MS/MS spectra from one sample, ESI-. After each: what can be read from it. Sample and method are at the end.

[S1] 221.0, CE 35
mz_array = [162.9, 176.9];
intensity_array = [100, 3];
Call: Composition C8H5Cl2O3-; not identified further. What was isolated is the M+2 isotope of that ion. Retention time: 1566 s.

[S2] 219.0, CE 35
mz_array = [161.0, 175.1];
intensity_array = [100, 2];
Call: Best ion formula, uncertain: C8H5Cl2O3-. This scan alone may not settle the call. Retention time: 1567 s.

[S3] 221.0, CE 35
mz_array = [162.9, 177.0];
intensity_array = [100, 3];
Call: Best ion formula, uncertain: C8H5Cl2O3-. What was isolated is the M+2 isotope of that ion. Retention time: 1568 s.

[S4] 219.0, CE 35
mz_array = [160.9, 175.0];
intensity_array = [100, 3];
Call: Composition C8H5Cl2O3-; not identified further. This scan alone may not settle the call. Retention time: 1569 s.

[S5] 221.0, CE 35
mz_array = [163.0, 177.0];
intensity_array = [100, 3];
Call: Composition C8H5Cl2O3-; not identified further. What was isolated is the M+2 isotope of that ion. Retention time: 1570 s.

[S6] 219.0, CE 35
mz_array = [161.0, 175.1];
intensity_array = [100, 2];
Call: Composition C8H5Cl2O3-; not identified further. This scan alone may not settle the call. Retention time: 1571 s.

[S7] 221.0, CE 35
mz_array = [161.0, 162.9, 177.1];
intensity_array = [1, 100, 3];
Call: Tentatively 2,4-Dichlorophenoxyacetic acid, O=C(O)COc1ccc(Cl)cc1Cl (C8H6Cl2O3, [M-H]-). Class: Benzene and substituted derivatives. What was isolated is the M+2 isotope of that ion. Retention time: 1571 s.

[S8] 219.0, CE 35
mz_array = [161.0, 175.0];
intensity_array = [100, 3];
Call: Best ion formula, uncertain: C8H5Cl2O3-. This scan alone may not settle the call. Retention time: 1573 s.

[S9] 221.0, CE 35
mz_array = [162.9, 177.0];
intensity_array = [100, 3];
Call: Composition C8H5Cl2O3-; not identified further. What was isolated is the M+2 isotope of that ion. Retention time: 1573 s.

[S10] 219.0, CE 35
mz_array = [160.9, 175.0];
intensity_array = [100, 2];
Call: Best ion formula, uncertain: C8H5Cl2O3-. This scan alone may not settle the call. Retention time: 1574 s.

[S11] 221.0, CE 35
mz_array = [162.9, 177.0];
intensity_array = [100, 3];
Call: Composition C8H5Cl2O3-; not identified further. What was isolated is the M+2 isotope of that ion. Retention time: 1575 s.

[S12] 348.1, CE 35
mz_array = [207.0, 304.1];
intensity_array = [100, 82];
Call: Tentatively Ampicillin, CC1(C)SC2C(NC(=O)C(N)c3ccccc3)C(=O)N2C1C(=O)O or a related isomer (C16H19N3O4S, [M-H]-). This scan alone may not settle the call. Retention time: 1576 s.
Structure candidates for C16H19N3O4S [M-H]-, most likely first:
Ampicillin, CC1(C)SC2C(NC(=O)C(N)c3ccccc3)C(=O)N2C1C(=O)O, p=0.56
CC1(C)SC2CN(NC(=O)Cc3ccccc3)C(=O)N2C1C(=O)O, p=0.06
Penicillin T, CC1(C)SC2C(NC(=O)Cc3ccc(N)cc3)C(=O)N2C1C(=O)O, p=0.06
cephradine, CC1=C(C(=O)O)N2C(=O)C(NC(=O)C(N)C3=CCC=CC3)C2SC1, p=0.04
none of these, p=0.28

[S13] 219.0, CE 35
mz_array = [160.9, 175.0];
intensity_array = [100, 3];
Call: Best ion formula, uncertain: C8H5Cl2O3-. This scan alone may not settle the call. Retention time: 1576 s.

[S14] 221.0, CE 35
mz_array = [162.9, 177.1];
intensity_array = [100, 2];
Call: Best ion formula, uncertain: C8H5Cl2O3-. What was isolated is the M+2 isotope of that ion. Retention time: 1577 s.

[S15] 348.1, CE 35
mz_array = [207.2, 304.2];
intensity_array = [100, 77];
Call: Best ion formula, uncertain: C16H18N3O4S-. This scan alone may not settle the call. Retention time: 1577 s.

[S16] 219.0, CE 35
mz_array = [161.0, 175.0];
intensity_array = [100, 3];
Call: Best ion formula, uncertain: C8H5Cl2O3-. This scan alone may not settle the call. Retention time: 1578 s.

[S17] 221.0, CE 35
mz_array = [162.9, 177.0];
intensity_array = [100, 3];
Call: Composition C8H5Cl2O3-; not identified further. What was isolated is the M+2 isotope of that ion. Retention time: 1578 s.

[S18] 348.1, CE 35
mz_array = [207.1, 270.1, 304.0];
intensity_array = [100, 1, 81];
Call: Tentatively Ampicillin, CC1(C)SC2C(NC(=O)C(N)c3ccccc3)C(=O)N2C1C(=O)O or a related isomer (C16H19N3O4S, [M-H]-). This scan alone may not settle the call. Retention time: 1579 s.
Structure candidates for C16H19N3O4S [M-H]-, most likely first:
Ampicillin, CC1(C)SC2C(NC(=O)C(N)c3ccccc3)C(=O)N2C1C(=O)O, p=0.56
CC1(C)SC2CN(NC(=O)Cc3ccccc3)C(=O)N2C1C(=O)O, p=0.06
Penicillin T, CC1(C)SC2C(NC(=O)Cc3ccc(N)cc3)C(=O)N2C1C(=O)O, p=0.06
cephradine, CC1=C(C(=O)O)N2C(=O)C(NC(=O)C(N)C3=CCC=CC3)C2SC1, p=0.04
none of these, p=0.28

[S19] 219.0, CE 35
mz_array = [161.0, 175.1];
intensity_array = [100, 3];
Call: Composition C8H5Cl2O3-; not identified further. This scan alone may not settle the call. Retention time: 1579 s.

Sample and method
Listed for the study as a whole: Jatropha curcas, blank sample
Mass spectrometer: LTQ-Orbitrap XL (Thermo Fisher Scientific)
This injection: isolate: KDRI2022_SE15_JC0001; organism: Jatropha curcas; dev stage: stage 1 (female flower-buds); tissue: fruit
Project: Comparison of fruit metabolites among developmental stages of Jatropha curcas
